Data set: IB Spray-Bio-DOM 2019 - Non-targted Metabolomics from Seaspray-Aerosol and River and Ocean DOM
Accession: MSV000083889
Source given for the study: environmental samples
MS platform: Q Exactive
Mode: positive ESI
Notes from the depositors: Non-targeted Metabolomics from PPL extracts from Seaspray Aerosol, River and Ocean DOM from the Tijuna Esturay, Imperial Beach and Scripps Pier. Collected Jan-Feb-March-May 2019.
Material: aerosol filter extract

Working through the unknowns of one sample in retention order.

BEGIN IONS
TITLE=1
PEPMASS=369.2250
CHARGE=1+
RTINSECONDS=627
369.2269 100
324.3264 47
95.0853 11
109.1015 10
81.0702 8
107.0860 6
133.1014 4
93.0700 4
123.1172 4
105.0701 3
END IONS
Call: Tentative composition C18H34NaO6+. Another ion of the same compound would help confirm this.

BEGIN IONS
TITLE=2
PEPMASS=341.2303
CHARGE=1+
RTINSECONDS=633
341.2307 100 C17H34NaO5+ precursor
95.0856 13 C7H11+
323.2377 12
109.1012 11 C8H13+
81.0701 8 C6H9+
296.2961 8
95.0159 8
121.1012 7 C9H13+
143.0524 7
107.0857 6 C8H11+
END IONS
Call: C17H34NaO5+; most likely C17H34O5 as [M+Na]+. No structure assigned. Another ion of the same compound would help confirm this.

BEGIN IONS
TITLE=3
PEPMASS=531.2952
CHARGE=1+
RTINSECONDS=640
121.0649 100 C8H9O+ (piece *Cc1ccc(O)c(C)c1)
207.1019 95 C12H15O3+ (piece *CCOC(=O)CCc1ccc(O)c(C)c1)
177.1276 94 C12H17O+ (piece *Cc1cc(C)c(O)c(C(C)(C)C)c1)
87.0442 73 C4H7O2+
263.1649 22 C16H23O3+ (piece *CCOC(=O)CCc1cc(C)c(O)c(C(C)(C)C)c1)
95.0857 6 C7H11+
163.0751 6 C10H11O2+ (piece *C(=O)CCc1ccc(O)c(C)c1)
81.0701 5 C6H9+
121.1015 4 C9H13+
105.0704 4 C8H9+
END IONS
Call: [M+H]+ of C30H42O8, probably Cc1cc(CCC(=O)OCCOCCOCCOC(=O)CCc2cc(C)c(O)c(C(C)(C)C)c2)ccc1O. Likely class: Benzene and substituted derivatives.
Chance of each structure for C30H42O8 [M+H]+: Cc1cc(CCC(=O)OCCOCCOCCOC(=O)CCc2cc(C)c(O)c(C(C)(C)C)c2)ccc1O (0.71); none of these (0.29)

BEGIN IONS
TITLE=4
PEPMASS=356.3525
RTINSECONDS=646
356.3513 100 C22H46NO2+ precursor
283.2634 82 C18H35O2+ (loss of C4H11N)
100.1122 80 C6H14N+
321.2785 11
109.1012 10 C8H13+
118.1227 10 C6H16NO+
338.3409 8
95.0855 7 C7H11+
123.1169 6 C9H15+
81.0700 6 C6H9+
END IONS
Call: [M+H]+ of C22H45NO2; probably 2-(diethylamino)ethyl hexadecanoate, CCCCCCCCCCCCCCCC(=O)OCCN(CC)CC or a near isomer. Likely class: Fatty Acyls.
Chance of each structure for C22H45NO2 [M+H]+: 2-(diethylamino)ethyl hexadecanoate, CCCCCCCCCCCCCCCC(=O)OCCN(CC)CC (0.70); none of these (0.30)

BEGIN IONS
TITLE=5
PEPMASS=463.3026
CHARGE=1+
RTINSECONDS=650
463.3027 100 C25H44NaO6+ precursor
121.1013 17 C9H13+
95.0857 15 C7H11+
108.0936 14
109.1013 11 C8H13+
107.0857 10 C8H11+
184.0973 10
81.0700 9 C6H9+
123.1171 8 C9H15+
93.0700 7 C7H9+
END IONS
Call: Tentative composition C25H44NaO6+. Another ion of the same compound would help confirm this.

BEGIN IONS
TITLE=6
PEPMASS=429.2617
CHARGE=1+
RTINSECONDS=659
429.2602 100 C24H38NaO5+ precursor
95.0856 13 C7H11+
109.1012 12 C8H13+
107.0856 11 C8H11+
81.0700 10 C6H9+
83.0859 9 C6H11+
111.1169 8 C8H15+
169.1209 7 C8H18NaO2+
93.0696 7 C7H9+
301.1414 6 C16H22NaO4+
END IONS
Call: C24H38NaO5+; most likely C24H38O5 as [M+Na]+. No structure assigned. This scan alone may not settle the call.

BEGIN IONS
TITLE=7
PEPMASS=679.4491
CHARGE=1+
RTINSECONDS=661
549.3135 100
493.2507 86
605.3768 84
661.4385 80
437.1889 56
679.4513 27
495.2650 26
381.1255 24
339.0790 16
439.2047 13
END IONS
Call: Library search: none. Tentative formulas, best first: C32H63N4O11+ (92% of fragment height). Losses from the precursor: H2O to 661.4385.

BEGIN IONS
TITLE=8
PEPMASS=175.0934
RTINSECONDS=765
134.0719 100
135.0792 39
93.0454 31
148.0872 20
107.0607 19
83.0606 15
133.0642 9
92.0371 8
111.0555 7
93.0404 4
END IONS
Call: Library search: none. No formula scored well.
